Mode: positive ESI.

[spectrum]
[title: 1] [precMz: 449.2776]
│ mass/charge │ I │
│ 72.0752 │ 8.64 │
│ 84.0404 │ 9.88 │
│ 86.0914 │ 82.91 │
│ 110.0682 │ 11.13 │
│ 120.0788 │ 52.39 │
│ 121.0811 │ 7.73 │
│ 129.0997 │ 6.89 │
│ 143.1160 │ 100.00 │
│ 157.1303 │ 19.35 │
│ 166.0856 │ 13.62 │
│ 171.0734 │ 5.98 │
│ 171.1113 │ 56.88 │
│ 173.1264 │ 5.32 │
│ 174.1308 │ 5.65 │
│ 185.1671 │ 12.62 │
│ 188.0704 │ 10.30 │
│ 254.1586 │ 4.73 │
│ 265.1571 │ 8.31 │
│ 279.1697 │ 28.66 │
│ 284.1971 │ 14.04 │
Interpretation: Best ion formula, uncertain: C23H37N4O5+. A better scan would help confirm this. It comes off at 4.3 min.

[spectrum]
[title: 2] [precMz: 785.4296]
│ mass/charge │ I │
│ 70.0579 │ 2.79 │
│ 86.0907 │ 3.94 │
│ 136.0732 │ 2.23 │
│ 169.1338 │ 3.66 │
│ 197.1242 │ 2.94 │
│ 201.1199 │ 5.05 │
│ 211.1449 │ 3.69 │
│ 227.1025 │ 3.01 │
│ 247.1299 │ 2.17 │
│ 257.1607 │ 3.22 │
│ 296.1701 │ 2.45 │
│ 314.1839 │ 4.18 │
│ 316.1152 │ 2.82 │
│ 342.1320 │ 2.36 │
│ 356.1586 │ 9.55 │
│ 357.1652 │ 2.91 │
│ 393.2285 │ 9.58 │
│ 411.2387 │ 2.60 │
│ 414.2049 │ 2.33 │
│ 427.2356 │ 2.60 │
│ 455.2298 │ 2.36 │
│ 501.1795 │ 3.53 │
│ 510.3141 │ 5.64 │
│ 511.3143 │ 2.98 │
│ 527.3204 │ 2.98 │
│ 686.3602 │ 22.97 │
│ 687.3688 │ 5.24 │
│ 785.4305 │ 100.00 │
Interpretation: Low-mass fragments fit 169.1338 C9H17N2O+. No formula scored well. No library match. It comes off at 4.3 min.

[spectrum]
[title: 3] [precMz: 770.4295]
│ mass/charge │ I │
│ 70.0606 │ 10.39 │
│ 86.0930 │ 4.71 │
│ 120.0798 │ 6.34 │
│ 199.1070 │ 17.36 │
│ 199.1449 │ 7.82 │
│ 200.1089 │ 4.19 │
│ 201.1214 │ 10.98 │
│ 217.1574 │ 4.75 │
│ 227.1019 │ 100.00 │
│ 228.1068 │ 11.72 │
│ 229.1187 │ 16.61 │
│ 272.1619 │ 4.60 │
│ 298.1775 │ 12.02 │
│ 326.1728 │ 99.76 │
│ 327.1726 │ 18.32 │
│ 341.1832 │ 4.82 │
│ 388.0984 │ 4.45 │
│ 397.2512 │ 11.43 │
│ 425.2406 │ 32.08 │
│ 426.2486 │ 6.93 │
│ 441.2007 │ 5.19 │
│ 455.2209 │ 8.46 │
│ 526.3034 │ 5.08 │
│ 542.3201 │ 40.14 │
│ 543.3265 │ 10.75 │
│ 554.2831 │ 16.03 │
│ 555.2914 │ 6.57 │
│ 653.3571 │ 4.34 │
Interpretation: Ion C35H60N7O12+, likely [M+H]+ of C35H59N7O12; structure open. It comes off at 4.3 min.
Peak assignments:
- 554.2831 C25H40N5O9+
- 526.3034 C21H44N5O10+
- 327.1726 C24H23O+
- 217.1574 C15H21O+
- 199.1070 C9H15N2O3+

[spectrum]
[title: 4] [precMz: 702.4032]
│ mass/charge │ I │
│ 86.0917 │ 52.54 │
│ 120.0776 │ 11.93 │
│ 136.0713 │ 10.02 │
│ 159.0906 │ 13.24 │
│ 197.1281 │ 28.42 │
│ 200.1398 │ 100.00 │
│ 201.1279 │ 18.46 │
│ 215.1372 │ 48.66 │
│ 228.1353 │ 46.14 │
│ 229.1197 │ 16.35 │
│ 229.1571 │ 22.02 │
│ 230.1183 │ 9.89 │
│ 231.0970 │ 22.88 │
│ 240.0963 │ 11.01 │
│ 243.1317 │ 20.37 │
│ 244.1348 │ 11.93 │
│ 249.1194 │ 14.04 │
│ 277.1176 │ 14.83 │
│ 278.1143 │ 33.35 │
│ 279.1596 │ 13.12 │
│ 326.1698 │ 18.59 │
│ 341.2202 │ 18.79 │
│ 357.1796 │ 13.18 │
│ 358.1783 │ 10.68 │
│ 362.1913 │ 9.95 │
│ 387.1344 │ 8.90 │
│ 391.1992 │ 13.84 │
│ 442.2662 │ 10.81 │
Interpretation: Ion C31H56N7O11+, likely [M+H]+ of C31H55N7O11; structure open. Class: Carboxylic acids and derivatives. It comes off at 4.3 min.
Peak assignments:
- 387.1344 C11H23N4O11+
- 341.2202 C21H29N2O2+
- 249.1194 C8H17N4O5+
- 240.0963 C10H14N3O4+
- 230.1183 C14H16NO2+
- 229.1571 C16H21O+
- 229.1197 C11H13N6+
- 201.1279 C14H17O+
- 197.1281 C10H17N2O2+
- 159.0906 C10H11N2+

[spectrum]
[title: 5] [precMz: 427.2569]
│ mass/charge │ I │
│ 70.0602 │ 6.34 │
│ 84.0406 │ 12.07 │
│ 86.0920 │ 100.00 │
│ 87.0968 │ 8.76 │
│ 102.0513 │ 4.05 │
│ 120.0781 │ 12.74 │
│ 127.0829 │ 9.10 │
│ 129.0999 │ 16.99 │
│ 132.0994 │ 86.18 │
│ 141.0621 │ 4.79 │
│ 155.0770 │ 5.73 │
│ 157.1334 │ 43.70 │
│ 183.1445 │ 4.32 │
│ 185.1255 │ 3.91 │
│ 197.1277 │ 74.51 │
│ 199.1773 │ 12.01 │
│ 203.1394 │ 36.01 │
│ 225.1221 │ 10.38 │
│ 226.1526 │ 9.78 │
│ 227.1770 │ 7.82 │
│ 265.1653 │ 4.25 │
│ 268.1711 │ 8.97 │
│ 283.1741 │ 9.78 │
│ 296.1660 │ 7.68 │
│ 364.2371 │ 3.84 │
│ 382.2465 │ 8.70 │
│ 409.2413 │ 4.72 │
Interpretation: Ion C20H35N4O6+, likely [M+H]+ of C20H34N4O6; structure open. It comes off at 4.4 min.
Peak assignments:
- 409.2413 C20H33N4O5+ (loss of H2O)
- 283.1741 C13H23N4O3+
- 225.1221 C11H17N2O3+
- 203.1394 C9H19N2O3+
- 197.1277 C10H17N2O2+
- 157.1334 C8H17N2O+

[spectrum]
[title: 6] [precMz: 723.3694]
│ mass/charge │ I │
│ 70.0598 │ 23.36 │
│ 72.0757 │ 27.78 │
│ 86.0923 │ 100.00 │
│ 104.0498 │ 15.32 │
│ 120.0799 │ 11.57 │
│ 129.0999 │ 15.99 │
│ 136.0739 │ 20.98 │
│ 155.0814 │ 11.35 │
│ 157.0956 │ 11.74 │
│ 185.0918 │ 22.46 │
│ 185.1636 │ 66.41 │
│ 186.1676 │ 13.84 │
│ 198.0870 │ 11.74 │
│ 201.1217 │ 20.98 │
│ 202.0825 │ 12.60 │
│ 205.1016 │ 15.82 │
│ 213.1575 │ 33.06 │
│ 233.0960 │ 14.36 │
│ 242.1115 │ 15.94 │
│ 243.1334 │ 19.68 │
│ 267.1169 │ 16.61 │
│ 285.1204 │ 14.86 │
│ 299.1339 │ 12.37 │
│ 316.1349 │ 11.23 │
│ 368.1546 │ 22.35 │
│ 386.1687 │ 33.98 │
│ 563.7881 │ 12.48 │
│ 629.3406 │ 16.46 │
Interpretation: Low-mass fragments fit 104.0498 C7H6N+. No formula scored well. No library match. It comes off at 4.2 min.

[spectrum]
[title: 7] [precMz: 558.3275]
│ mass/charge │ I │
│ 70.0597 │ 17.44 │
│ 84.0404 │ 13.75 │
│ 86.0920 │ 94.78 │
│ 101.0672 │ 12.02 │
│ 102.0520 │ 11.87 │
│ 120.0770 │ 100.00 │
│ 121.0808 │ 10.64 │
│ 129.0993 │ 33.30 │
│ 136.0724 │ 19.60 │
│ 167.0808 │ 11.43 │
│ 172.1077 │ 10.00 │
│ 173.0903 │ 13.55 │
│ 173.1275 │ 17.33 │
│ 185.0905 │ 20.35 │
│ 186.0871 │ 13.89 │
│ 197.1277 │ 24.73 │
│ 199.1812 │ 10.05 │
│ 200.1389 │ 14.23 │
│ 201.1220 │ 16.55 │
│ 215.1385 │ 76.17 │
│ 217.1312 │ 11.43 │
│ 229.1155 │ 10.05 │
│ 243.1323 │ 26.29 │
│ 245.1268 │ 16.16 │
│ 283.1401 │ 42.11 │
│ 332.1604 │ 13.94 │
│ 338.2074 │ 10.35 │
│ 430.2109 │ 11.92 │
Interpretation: Best ion formula, uncertain: C24H44N7O8+. The call may need more than this one scan. It comes off at 4.3 min.
Peak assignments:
- 338.2074 C17H28N3O4+
- 332.1604 C19H24O5+•
- 283.1401 C12H19N4O4+
- 245.1268 C14H17N2O2+
- 243.1323 C11H19N2O4+
- 229.1155 C8H15N5O3+•
- 201.1220 C9H17N2O3+
- 200.1389 C9H18N3O2+
- 199.1812 C11H23N2O+
- 197.1277 C10H17N2O2+
- 186.0871 C7H12N3O3+
- 185.0905 C8H13N2O3+
- 173.1275 C8H17N2O2+
- 172.1077 C7H14N3O2+
- 167.0808 C8H11N2O2+

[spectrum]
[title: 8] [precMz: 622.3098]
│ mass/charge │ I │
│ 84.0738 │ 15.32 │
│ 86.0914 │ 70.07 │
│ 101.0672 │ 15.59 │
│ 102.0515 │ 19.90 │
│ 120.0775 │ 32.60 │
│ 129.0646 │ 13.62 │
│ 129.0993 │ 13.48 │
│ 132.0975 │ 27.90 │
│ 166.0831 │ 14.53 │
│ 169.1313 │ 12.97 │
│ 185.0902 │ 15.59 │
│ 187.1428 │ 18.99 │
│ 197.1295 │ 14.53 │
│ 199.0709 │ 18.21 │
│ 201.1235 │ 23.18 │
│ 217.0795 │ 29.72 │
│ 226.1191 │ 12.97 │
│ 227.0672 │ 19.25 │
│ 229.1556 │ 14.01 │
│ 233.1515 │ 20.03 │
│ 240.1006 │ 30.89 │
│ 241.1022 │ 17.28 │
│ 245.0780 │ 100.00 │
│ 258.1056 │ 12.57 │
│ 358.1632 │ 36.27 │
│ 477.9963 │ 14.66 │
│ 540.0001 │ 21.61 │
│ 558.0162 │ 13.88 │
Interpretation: Best ion formula, uncertain: C29H44N5O10+. It comes off at 4.3 min.
Possible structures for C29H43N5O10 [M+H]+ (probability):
- CCC(C)C(NC(=O)C(CC(=O)O)NC(=O)C(N)CCC(=O)O)C(=O)NC(C(=O)NC(Cc1ccccc1)C(=O)O)C(C)C (in silico) (0.11)
- something else (0.89)
Peak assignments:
- 358.1632 C20H24NO5+
- 245.0780 C12H11N3O3+•
- 241.1022 C7H17N2O7+
- 240.1006 C15H14NO2+
- 229.1556 C14H19N3+•
- 227.0672 C12H9N3O2+•
- 217.0795 C6H11N5O4+•
- 201.1235 C9H17N2O3+
- 199.0709 C8H11N2O4+
- 187.1428 C9H19N2O2+
- 129.0646 C5H9N2O2+

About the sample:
Organism: Homo sapiens
Mass spectrometer: maXis
Study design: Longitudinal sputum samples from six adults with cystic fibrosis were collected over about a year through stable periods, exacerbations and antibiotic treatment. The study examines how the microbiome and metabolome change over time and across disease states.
Clinical group: cystic fibrosis
Extract: ethyl acetate and methanol
Method: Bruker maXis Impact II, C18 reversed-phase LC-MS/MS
Material: sputum
Project: Longitudinal CF Sputum Samples
Accession: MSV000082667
